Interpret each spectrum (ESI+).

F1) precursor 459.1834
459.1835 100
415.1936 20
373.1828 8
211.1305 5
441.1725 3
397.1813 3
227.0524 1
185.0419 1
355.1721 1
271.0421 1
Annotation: C19H32NaO11+; most likely C19H32O11 as [M+Na]+. No structure assigned. CE 27.5.
Annotated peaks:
185.0419: C6H10NaO5+
211.1305: C10H20NaO3+
227.0524: C8H12NaO6+
355.1721: C16H28NaO7+ loss of C3H4O4
373.1828: C16H30NaO8+ loss of C3H2O3
415.1936: C18H32NaO9+ loss of CO2
441.1725: C19H30NaO10+ loss of H2O
459.1835: precursor

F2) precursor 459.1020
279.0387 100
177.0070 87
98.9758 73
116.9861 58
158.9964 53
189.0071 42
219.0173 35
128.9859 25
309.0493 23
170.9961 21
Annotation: Losses from the precursor: C6H12O6 to 279.0387. Formula: undetermined. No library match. CE 27.5.

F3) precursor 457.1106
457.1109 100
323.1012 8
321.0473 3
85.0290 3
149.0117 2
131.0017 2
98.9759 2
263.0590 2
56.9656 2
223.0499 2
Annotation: Low-mass fragments fit 85.0290 C4H5O2+. Formula: undetermined. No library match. CE 27.5.

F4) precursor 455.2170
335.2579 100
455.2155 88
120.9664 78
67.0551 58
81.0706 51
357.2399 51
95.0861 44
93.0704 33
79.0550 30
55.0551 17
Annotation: Ion formula C21H37NaO7P+; adduct and structure open. CE 27.5.
Annotated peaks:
55.0551: C4H7+
67.0551: C5H7+
79.0550: C6H7+
81.0706: C6H9+
93.0704: C7H9+
95.0861: C7H11+
357.2399: C21H34NaO3+ loss of H3PO4
455.2155: precursor

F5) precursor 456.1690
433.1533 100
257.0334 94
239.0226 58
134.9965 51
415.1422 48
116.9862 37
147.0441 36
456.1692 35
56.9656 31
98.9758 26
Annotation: Formula: undetermined. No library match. CE 27.5.

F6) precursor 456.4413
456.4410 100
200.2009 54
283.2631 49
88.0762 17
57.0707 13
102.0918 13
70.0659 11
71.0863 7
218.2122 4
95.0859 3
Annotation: Best ion formula, uncertain: C28H58NO3+. CE 27.5.
Annotated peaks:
57.0707: C4H9+
71.0863: C5H11+
95.0859: C7H11+
200.2009: C12H26NO+
218.2122: C12H28NO2+
283.2631: C18H35O2+ loss of C10H23NO
456.4410: precursor

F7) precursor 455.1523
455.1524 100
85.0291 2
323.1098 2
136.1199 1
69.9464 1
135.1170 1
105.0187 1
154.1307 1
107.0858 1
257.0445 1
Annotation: Tentatively Darendoside A, OCC1OC(OCCc2ccc(O)cc2)C(OC2OCC(O)(CO)C2O)C(O)C1O or a related isomer (C19H28O11, [M+Na]+). CE 27.5.
Annotated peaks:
85.0291: C4H5O2+
105.0187: C3H5O4+
107.0858: C8H11+
135.1170: C10H15+
323.1098: C14H20NaO7+ loss of C5H8O4
455.1524: precursor

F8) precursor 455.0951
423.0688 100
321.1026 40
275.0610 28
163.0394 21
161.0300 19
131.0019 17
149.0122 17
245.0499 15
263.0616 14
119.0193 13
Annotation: Losses from the precursor: CH4O to 423.0688. Formula: undetermined. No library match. CE 27.5.

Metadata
Species named by the depositors: Michelia maudiae
Mass spectrometer: Q Exactive
Project: Reference metabolome of Michelia maudiae, several tissues, redundant spectra removed
